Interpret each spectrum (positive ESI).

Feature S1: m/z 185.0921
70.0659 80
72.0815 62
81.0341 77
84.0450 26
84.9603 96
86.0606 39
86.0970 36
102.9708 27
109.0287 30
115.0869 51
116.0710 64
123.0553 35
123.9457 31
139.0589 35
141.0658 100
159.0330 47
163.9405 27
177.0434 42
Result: Fragment formulas: 141.0658 C6H9N2O2+, 116.0710 C5H10NO2+, 81.0341 C5H5O+, 70.0659 C4H8N+. C8H13N2O3+; most likely C8H12N2O3 as [M+H]+. No structure assigned. Estimated probability 0.85. Elutes at 207 s.

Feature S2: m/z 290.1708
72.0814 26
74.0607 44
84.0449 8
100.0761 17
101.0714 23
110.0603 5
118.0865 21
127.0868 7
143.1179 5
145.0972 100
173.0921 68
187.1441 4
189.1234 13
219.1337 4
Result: [M+H]+ of C12H23N3O5; a weak lead is Thr-Ala-Val, CC(NC(=O)C(N)C(C)O)C(=O)NC(C(=O)O)C(C)C or something close to it. Class: Carboxylic acids and derivatives. Estimated probability 0.51. Elutes at 179 s.
Possible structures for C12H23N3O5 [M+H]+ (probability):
Thr-Ala-Val, CC(NC(=O)C(N)C(C)O)C(=O)NC(C(=O)O)C(C)C (0.51)
not listed (0.49)

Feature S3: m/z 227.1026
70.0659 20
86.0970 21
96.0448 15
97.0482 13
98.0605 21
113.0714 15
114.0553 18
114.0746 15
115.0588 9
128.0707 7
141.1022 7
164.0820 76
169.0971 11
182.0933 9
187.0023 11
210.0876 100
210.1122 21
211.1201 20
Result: Losses from the precursor: C5H7NO3 to 98.0605. Best ion formula, uncertain: C10H15N2O4+. This ion alone may not settle the call. Elutes at 194 s.

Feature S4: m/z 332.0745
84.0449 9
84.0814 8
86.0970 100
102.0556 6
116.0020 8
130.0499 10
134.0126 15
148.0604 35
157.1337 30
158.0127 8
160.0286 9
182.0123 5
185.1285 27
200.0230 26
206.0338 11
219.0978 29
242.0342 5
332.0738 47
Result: By mass alone: 148.0604 C5H10NO4+, 130.0499 C5H8NO3+, 86.0970 C5H12N+. Commonly read as 86.0970 (leucine or isoleucine immonium), though other structures fit. Elutes at 221 s.

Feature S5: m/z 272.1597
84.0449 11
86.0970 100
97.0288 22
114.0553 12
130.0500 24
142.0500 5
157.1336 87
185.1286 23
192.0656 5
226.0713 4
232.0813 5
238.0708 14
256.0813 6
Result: By mass alone: 157.1336 C8H17N2O+, 130.0500 C5H8NO3+, 86.0970 C5H12N+. Commonly read as 86.0970 (leucine or isoleucine immonium), though other structures fit. Elutes at 206 s.

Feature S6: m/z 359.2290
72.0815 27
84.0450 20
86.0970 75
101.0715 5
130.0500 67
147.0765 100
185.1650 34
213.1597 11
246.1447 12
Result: C16H31N4O5+; most likely C16H30N4O5 as [M+H]+. No structure assigned. Class: Polypeptides. Estimated probability 1.00. Elutes at 208 s.
Possible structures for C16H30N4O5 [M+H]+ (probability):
Val-Leu-Gln, CC(C)CC(NC(=O)C(N)C(C)C)C(=O)NC(CCC(N)=O)C(=O)O (0.21)
Val-Ile-Gln, CCC(C)C(NC(=O)C(N)C(C)C)C(=O)NC(CCC(N)=O)C(=O)O (0.12)
not listed (0.67)

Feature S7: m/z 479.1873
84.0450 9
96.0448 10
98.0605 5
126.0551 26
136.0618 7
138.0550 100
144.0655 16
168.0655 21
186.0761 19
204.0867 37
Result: [M+H-H2O]+ of C19H32N2O13; probably (NAG)(NAM)-None, CC(=O)NC1C(OC2C(CO)OC(O)C(NC(C)=O)C2OC(C)C(=O)O)OC(CO)C(O)C1O or a near isomer. Class: Organooxygen compounds. Estimated probability 0.82. Elutes at 177 s.
Possible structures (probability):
(NAG)(NAM)-None, CC(=O)NC1C(OC2C(CO)OC(O)C(NC(C)=O)C2OC(C)C(=O)O)OC(CO)C(O)C1O as [M+H-H2O]+ (0.24)
(NAG)(anNAM)-None, CC(=O)NC1C(OC2C3COC(O3)C(NC(C)=O)C2OC(C)C(=O)O)OC(CO)C(O)C1O as [M+H]+ (0.07)
beta-MurNAc-(1->4)-GlcpNAc, CC(=O)NC1C(O)OC(CO)C(OC2OC(CO)C(O)C(OC(C)C(=O)O)C2NC(C)=O)C1O as [M+H-H2O]+ (0.07)
CC(=O)NC1C(OC(=O)C(C)OC2C(O)C(CO)OC(O)C2NC(C)=O)OC(CO)C(O)C1O as [M+H-H2O]+ (0.03)
not listed (0.59)

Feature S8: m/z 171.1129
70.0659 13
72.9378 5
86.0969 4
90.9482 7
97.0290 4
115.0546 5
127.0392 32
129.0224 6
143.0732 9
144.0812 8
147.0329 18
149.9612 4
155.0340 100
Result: Best ion formula, uncertain: C8H15N2O2+. This ion alone may not settle the call. Some main peaks are unassigned, so the spectrum may be mixed. Elutes at 222 s.

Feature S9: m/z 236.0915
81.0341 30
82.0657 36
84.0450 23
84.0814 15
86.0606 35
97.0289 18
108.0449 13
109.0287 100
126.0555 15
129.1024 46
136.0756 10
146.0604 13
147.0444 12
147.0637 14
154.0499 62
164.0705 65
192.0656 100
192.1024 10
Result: Losses from the precursor: CO2 to 192.1024. C12H14NO4+; most likely C12H13NO4 as [M+H]+. No structure assigned. Estimated probability 0.81. Elutes at 185 s.

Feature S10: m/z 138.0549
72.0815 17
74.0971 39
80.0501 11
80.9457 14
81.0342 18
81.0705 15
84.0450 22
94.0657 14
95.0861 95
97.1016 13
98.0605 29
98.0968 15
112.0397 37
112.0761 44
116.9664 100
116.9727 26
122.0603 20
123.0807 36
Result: Losses from the precursor: CO2 to 94.0657. Best ion formula, uncertain: C7H8NO2+. Some main peaks are unassigned, so the spectrum may be mixed. Elutes at 219 s.

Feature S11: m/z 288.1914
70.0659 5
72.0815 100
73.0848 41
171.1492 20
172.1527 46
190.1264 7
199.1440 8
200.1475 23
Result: Best ion formula, uncertain: C13H26N3O4+. The call may need more than this one scan. Estimated probability 0.72. Elutes at 188 s.
Possible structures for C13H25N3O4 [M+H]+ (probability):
COC(=O)C(CC(C)C)NC(=O)C(C)NC(=O)C(C)N (in silico) (0.08)
CCC(C)C(NC(=O)C(C)NC(=O)C(C)N)C(=O)OC (in silico) (0.03)
not listed (0.89)

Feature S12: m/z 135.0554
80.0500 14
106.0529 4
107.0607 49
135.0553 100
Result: Losses from the precursor: CO to 107.0607. C7H7N2O+; most likely C7H6N2O as [M+H]+. No structure assigned. Estimated probability 0.78. Elutes at 184 s.

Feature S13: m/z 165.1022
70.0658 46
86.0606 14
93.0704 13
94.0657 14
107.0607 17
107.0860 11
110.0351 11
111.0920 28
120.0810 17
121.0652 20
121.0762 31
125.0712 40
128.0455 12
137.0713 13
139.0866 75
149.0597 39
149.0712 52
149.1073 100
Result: Losses from the precursor: C2H4 to 137.0713, CH3NO to 120.0810. Best ion formula, uncertain: C9H13N2O+. Estimated probability 0.78. Elutes at 178 s.

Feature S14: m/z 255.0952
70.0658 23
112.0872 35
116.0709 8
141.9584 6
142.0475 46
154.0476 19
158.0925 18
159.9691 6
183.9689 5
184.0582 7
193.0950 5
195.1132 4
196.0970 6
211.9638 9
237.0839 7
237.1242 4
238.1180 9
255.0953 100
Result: By mass alone: 116.0709 C5H10NO2+, 112.0872 C5H10N3+. Elutes at 223 s.

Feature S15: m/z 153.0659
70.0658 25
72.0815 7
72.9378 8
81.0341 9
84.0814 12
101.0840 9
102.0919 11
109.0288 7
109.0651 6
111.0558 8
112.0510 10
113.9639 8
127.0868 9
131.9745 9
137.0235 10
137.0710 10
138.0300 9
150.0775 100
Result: Assigned ions: 111.0558 C5H7N2O+, 109.0288 C6H5O2+, 81.0341 C5H5O+, 70.0658 C4H8N+. Best ion formula, uncertain: C7H9N2O2+. Some main peaks are unassigned, so the spectrum may be mixed. Elutes at 187 s.

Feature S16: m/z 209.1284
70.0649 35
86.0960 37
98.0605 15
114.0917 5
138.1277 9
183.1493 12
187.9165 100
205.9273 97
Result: Best ion formula, uncertain: C11H17N2O2+. Some main peaks are unassigned, so the spectrum may be mixed. Elutes at 227 s.

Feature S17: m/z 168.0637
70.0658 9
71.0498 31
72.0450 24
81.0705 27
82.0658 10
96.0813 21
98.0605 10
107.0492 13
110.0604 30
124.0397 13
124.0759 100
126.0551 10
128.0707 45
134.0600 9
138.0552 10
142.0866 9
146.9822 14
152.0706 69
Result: By mass alone: 152.0706 C8H10NO2+, 128.0707 C6H10NO2+, 96.0813 C6H10N+. Elutes at 205 s.

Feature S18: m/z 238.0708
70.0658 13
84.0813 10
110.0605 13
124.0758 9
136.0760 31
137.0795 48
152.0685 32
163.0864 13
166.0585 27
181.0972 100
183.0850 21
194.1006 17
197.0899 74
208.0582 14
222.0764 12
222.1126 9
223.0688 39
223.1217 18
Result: Ion formula C11H12NO5+; adduct and structure open. A better scan would help confirm this. Some main peaks are unassigned, so the spectrum may be mixed. Elutes at 189 s.

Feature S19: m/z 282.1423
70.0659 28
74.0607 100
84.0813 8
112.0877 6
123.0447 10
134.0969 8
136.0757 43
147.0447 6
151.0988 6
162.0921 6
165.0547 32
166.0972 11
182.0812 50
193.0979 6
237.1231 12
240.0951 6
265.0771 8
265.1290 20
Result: By mass alone: 84.0813 C5H10N+. Elutes at 188 s.

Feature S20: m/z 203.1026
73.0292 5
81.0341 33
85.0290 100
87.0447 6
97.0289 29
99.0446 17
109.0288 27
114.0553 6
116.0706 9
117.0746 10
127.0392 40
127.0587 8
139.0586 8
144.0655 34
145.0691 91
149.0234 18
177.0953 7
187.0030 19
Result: Best ion formula, uncertain: C8H15N2O4+. Estimated probability 0.89. Elutes at 191 s.

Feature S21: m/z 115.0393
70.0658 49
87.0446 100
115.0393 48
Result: Losses from the precursor: CO to 87.0446. By mass alone: 87.0446 C4H7O2+. Elutes at 209 s.

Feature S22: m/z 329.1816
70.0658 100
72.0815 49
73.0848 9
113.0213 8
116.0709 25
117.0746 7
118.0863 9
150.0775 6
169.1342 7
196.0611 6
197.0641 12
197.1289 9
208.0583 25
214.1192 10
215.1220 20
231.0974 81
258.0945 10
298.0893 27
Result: By mass alone: 169.1342 C9H17N2O+, 118.0863 C5H12NO2+, 116.0709 C5H10NO2+. Elutes at 184 s.

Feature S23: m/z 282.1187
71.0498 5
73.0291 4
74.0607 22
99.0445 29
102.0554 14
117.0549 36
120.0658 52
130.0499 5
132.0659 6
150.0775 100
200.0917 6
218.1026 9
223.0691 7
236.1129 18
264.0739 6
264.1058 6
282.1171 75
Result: Losses from the precursor: CH2O2 to 236.1129, C5H8O4 to 150.0775, C6H10O5 to 120.0658, C6H12O6 to 102.0554. By mass alone: 150.0775 C6H8N5+, 120.0658 C4H10NO3+, 117.0549 C5H9O3+. Elutes at 207 s.

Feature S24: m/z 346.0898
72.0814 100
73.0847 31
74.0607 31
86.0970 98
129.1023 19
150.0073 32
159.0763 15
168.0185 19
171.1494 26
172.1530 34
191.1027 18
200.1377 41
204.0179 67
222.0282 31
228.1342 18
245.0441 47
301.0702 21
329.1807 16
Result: Ion formula C12H21KNO8+; adduct and structure open. This ion alone may not settle the call. Elutes at 195 s.

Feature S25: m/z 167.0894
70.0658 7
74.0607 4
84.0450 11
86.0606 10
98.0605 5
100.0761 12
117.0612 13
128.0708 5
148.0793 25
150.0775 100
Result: By mass alone: 100.0761 C5H10NO+, 86.0606 C4H8NO+, 84.0450 C4H6NO+. Elutes at 230 s.

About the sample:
Species: Streptomyces sp. 11-1-2
MS platform: Q Exactive
Preparation in this study: Agar plate cultures extracted with ethyl acetate, dried, redissolved in methanol; Vanquish UHPLC, C18 column, water/acetonitrile with formic acid gradient, Q Exactive Orbitrap, mixed polarity mode.
Strain: 11-1-2
Genotype: wild type
Time: 14 days
Medium: yeast extract-malt extract-starch agar
Material: agar culture ethyl acetate extract
Project: Metabolomics of plant pathogen Streptomyces sp. 11-1-2
Repository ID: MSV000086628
